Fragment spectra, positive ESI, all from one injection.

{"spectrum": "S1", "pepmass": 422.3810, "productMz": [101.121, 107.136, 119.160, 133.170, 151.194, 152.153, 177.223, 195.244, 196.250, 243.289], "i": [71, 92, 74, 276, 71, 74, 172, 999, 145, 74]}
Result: Composition C23H52NO5+; not identified further. A better scan would help confirm this. Some main peaks are unassigned, so the spectrum may be mixed. tR 7.7 min.

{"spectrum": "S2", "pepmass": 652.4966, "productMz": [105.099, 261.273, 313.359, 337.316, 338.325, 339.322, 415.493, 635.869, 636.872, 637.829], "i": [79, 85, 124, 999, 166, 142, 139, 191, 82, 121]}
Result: Composition C34H70NO10+; not identified further. A better scan would help confirm this. Some main peaks are unassigned, so the spectrum may be mixed. tR 7.7 min.

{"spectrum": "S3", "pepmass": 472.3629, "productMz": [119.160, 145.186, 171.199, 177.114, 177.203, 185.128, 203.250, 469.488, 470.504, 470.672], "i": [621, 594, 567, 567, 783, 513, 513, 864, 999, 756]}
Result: Tentative composition C24H51NNaO6+. This ion alone may not settle the call. tR 7.7 min.

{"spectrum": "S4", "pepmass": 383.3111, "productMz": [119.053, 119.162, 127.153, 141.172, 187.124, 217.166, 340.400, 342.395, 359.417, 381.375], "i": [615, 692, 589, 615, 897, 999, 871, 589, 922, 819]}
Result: Composition C21H44NaO4+; not identified further. This ion alone may not settle the call. Some main peaks are unassigned, so the spectrum may be mixed. tR 7.7 min.

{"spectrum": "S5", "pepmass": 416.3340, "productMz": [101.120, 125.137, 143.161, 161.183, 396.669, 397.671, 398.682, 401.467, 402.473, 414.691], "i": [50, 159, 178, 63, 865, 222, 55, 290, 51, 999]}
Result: Tentative composition C23H46NO5+. A better scan would help confirm this. Some main peaks are unassigned, so the spectrum may be mixed. tR 7.8 min.

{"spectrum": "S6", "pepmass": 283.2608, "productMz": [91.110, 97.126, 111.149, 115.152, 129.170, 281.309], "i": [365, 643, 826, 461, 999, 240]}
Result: Composition C18H35O2+; not identified further. A better scan would help confirm this. Some main peaks are unassigned, so the spectrum may be mixed. tR 7.8 min.

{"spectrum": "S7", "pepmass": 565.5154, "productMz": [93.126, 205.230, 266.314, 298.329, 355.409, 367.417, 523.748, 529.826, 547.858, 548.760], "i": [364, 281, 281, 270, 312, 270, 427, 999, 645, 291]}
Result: Tentative composition C36H69O4+. A better scan would help confirm this. Some main peaks are unassigned, so the spectrum may be mixed. tR 7.8 min.

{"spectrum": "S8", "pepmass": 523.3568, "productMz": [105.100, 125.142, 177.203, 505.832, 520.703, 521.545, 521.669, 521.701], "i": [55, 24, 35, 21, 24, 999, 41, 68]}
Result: Composition C28H52NaO7+; not identified further. This ion alone may not settle the call. Some main peaks are unassigned, so the spectrum may be mixed. tR 7.8 min.

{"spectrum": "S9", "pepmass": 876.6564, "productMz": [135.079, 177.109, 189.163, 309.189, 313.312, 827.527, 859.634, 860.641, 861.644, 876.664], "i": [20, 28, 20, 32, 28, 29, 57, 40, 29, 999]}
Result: Composition C44H94NO15+; not identified further. A better scan would help confirm this. tR 7.8 min.

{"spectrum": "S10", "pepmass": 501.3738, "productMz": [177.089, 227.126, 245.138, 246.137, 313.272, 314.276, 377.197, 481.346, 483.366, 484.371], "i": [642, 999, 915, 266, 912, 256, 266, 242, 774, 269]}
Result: Tentative composition C28H53O7+. tR 7.8 min.
Annotated peaks: 177.089: C11H13O2+ | 227.126: C12H19O4+ | 245.138: C12H21O5+ | 313.272: C19H37O3+ | 483.366: C28H51O6+ (H2O lost)

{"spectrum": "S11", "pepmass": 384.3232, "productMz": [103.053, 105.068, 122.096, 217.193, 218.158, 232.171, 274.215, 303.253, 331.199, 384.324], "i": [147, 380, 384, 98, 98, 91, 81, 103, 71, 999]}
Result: Tentatively the lipid FA 18:2 amide of phenethylamine (C26H41NO, [M+H]+). tR 7.8 min.
Annotated peaks: 103.053: C8H7+ | 105.068: C8H9+ | 122.096: C8H12N+ | 217.193: C16H25+ | 274.215: C18H28NO+ | 384.324: C26H42NO+ (precursor)

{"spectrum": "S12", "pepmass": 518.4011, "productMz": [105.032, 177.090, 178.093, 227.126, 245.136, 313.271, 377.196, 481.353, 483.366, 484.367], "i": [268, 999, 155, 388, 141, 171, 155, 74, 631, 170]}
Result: Tentative composition C28H56NO7+. tR 7.8 min.
Annotated peaks: 105.032: C7H5O+ | 177.090: C11H13O2+ | 227.126: C12H19O4+ | 245.136: C12H21O5+ | 313.271: C19H37O3+ | 483.366: C28H51O6+ (H2O + NH3 lost)

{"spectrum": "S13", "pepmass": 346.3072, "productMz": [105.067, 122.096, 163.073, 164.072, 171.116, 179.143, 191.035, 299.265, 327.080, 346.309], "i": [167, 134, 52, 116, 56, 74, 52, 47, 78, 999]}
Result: Tentative composition C23H40NO+. A better scan would help confirm this. tR 7.8 min.

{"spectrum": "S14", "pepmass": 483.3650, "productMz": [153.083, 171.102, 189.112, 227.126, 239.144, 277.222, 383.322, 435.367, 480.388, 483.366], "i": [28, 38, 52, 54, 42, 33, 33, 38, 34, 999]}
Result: Tentative composition C28H51O6+. May be an in-source fragment. tR 7.8 min.

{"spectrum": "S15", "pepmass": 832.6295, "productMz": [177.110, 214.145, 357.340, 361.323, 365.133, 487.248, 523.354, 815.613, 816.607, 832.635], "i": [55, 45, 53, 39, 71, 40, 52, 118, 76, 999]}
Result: Composition C42H90NO14+; not identified further. Likely class: Organooxygen compounds. A better scan would help confirm this. tR 7.8 min.
Annotated peaks: 177.110: C8H17O4+ | 815.613: C42H87O14+ (NH3 lost) | 816.607: C41H86NO14+ (CH4 lost) | 832.635: C42H90NO14+ (precursor)

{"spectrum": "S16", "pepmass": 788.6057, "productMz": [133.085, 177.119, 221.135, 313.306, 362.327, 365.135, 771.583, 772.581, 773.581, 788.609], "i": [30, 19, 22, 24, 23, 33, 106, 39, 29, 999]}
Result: Composition C40H86NO13+; not identified further. A better scan would help confirm this. tR 7.8 min.
Annotated peaks: 133.085: C6H13O3+ | 221.135: C10H21O5+ | 313.306: C20H41O2+ | 362.327: C20H44NO4+ | 771.583: C40H83O13+ (NH3 lost) | 772.581: C39H82NO13+ (CH4 lost) | 788.609: C40H86NO13+ (precursor)

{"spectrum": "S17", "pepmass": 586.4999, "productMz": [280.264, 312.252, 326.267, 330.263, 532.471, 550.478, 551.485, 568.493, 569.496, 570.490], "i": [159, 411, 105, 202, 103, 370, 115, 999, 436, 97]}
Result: Tentatively the lipid Cer 34:1;O5 (C34H67NO6, [M+H]+). tR 7.9 min.
Annotated peaks: 280.264: C18H34NO+ | 312.252: C18H34NO3+ | 326.267: C19H36NO3+ | 330.263: C18H36NO4+ | 532.471: C34H62NO3+ (3 H2O lost) | 550.478: C34H64NO4+ (2 H2O lost) | 568.493: C34H66NO5+ (H2O lost)

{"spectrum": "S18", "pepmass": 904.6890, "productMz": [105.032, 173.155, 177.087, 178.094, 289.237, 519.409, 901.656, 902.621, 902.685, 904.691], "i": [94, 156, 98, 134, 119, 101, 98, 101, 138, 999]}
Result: Tentative composition C46H98NO15+. This ion alone may not settle the call. tR 7.9 min.

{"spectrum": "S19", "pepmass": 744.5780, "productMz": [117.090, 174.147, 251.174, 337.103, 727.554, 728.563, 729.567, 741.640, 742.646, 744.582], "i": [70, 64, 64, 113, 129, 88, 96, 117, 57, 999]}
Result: Composition C38H82NO12+; not identified further. A better scan would help confirm this. tR 7.9 min.

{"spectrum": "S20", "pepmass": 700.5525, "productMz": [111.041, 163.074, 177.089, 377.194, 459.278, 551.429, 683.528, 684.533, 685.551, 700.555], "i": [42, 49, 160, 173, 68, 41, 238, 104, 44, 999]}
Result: Tentative composition C36H78NO11+. A better scan would help confirm this. tR 7.9 min.

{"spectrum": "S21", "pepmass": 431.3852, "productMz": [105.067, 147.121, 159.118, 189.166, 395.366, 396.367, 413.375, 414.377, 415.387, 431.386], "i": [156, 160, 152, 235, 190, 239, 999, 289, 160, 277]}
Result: Tentative composition C29H51O2+. A better scan would help confirm this. tR 7.9 min.

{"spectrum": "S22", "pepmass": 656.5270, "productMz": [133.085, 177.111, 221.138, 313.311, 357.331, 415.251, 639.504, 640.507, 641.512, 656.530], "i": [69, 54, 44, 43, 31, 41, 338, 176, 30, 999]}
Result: Ion C34H74NO10+, likely [M+NH4]+ of C34H70O10; structure open. Likely class: Organooxygen compounds. tR 7.9 min.
Possible structures for C34H70O10 [M+NH4]+ (probability): CCCCCCCCCCCCCCCCOCCOCCOCCOCCOCCOCCOCCOCCOCCO (0.51) | none of these (0.49)
Annotated peaks: 313.311: C20H41O2+ | 357.331: C22H45O3+ | 415.251: C18H39O10+ | 639.504: C34H71O10+ (NH3 lost) | 656.530: C34H74NO10+ (precursor)

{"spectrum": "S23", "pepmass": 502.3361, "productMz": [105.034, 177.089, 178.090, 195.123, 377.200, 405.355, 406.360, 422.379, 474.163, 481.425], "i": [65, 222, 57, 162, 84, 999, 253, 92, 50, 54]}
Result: [M+NH4]+ of C23H48O8S; a weak lead is CCCCCCCCCCCCCCCOCCOCCOCCOCCOS(=O)(=O)O or something close to it. A better scan would help confirm this. tR 7.9 min.
Possible structures for C23H48O8S [M+NH4]+ (probability): CCCCCCCCCCCCCCCOCCOCCOCCOCCOS(=O)(=O)O (0.59) | none of these (0.41)
Annotated peaks: 105.034: C7H5O+ | 177.089: C11H13O2+ | 195.123: C8H19O5+ | 405.355: C23H49O5+ (H3NO3S lost)

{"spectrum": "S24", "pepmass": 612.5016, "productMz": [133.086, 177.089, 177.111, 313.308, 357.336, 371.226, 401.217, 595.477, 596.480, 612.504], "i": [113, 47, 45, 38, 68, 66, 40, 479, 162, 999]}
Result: [M+NH4]+ of C32H66O9; a weak lead is CCCCCCCCCCCCCCCCOCCOCCOCCOCCOCCOCCOCCOCCO or something close to it. tR 8.0 min.
Possible structures for C32H66O9 [M+NH4]+ (probability): CCCCCCCCCCCCCCCCOCCOCCOCCOCCOCCOCCOCCOCCO (0.51) | none of these (0.49)
Annotated peaks: 177.089: C11H13O2+ | 313.308: C20H41O2+ | 371.226: C16H35O9+ | 595.477: C32H67O9+ (NH3 lost) | 612.504: C32H70NO9+ (precursor)

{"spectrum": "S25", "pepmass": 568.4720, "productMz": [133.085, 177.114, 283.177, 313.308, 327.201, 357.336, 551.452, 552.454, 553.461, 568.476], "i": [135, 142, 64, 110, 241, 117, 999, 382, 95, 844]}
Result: [M+NH4]+ of C30H62O8; a weak lead is CCCCCCCCCCCCCCCCOCCOCCOCCOCCOCCOCCOCCO or something close to it. Likely class: Organooxygen compounds. tR 8.0 min.
Possible structures for C30H62O8 [M+NH4]+ (probability): CCCCCCCCCCCCCCCCOCCOCCOCCOCCOCCOCCOCCO (0.50) | CCCCCCCCC(CCCCCC)COCCOCCOCCOCCOCCOCCOCCO (0.04) | none of these (0.46)
Annotated peaks: 327.201: C14H31O8+ | 551.452: C30H63O8+ (NH3 lost) | 568.476: C30H66NO8+ (precursor)

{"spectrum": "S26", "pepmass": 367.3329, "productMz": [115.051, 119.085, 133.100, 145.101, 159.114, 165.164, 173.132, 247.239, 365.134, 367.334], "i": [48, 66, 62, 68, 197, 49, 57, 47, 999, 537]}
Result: Tentative composition C27H43+. A better scan would help confirm this. tR 8.0 min.

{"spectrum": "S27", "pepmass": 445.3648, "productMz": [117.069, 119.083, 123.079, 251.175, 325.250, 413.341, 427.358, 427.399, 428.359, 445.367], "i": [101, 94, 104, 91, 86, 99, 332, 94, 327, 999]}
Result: Tentative composition C29H49O3+. A better scan would help confirm this. tR 8.0 min.

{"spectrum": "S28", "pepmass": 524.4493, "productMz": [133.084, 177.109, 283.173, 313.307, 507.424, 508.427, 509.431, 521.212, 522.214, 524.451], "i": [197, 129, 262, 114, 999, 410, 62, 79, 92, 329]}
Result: [M+NH4]+ of C28H58O7; a weak lead is CCCCCCCCCCCCCCCCOCCOCCOCCOCCOCCOCCO or something close to it. Likely class: Organooxygen compounds. tR 8.0 min.
Possible structures for C28H58O7 [M+NH4]+ (probability): CCCCCCCCCCCCCCCCOCCOCCOCCOCCOCCOCCO (0.51) | none of these (0.49)
Annotated peaks: 283.173: C12H27O7+ | 507.424: C28H59O7+ (NH3 lost) | 524.451: C28H62NO7+ (precursor)

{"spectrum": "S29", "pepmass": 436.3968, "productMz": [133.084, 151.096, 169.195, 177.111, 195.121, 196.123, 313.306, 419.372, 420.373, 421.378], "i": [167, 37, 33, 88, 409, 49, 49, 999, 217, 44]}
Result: [M+NH4]+ of C24H50O5; a weak lead is 2-[2-[2-(2-hexadecoxyethoxy)ethoxy]ethoxy]ethanol, CCCCCCCCCCCCCCCCOCCOCCOCCOCCO or something close to it. Likely class: Organooxygen compounds. tR 8.0 min.
Possible structures for C24H50O5 [M+NH4]+ (probability): 2-[2-[2-(2-hexadecoxyethoxy)ethoxy]ethoxy]ethanol, CCCCCCCCCCCCCCCCOCCOCCOCCOCCO (0.53) | none of these (0.47)
Annotated peaks: 195.121: C8H19O5+ | 419.372: C24H51O5+ (NH3 lost)

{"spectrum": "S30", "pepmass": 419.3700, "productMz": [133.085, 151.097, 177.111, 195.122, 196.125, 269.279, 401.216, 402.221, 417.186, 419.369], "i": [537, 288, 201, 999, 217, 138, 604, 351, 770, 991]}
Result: Tentative composition C24H51O5+. tR 8.0 min.

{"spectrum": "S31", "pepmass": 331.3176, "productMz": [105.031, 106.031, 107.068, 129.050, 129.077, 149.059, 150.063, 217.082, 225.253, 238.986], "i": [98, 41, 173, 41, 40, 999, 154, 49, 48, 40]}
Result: Tentative composition C20H43O3+. A better scan would help confirm this. tR 8.1 min.

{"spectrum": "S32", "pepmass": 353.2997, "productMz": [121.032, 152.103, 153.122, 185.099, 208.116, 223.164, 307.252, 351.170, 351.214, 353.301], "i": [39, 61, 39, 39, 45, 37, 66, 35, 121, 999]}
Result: Tentative composition C20H42NaO3+. This ion alone may not settle the call. tR 8.1 min.

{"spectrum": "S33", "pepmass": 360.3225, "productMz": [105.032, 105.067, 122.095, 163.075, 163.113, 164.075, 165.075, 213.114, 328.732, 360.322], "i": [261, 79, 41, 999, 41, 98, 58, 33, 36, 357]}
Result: Composition C24H42NO+; not identified further. A better scan would help confirm this. Some main peaks are unassigned, so the spectrum may be mixed. tR 8.1 min.

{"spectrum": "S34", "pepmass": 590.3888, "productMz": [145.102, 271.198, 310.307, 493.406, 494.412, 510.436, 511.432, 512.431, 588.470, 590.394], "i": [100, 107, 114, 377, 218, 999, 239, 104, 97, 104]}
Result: Tentative composition C27H60NO10S+. A better scan would help confirm this. tR 8.1 min.

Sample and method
Sample origin: Homo sapiens
MS platform: maXis
Material: skin swab
Title: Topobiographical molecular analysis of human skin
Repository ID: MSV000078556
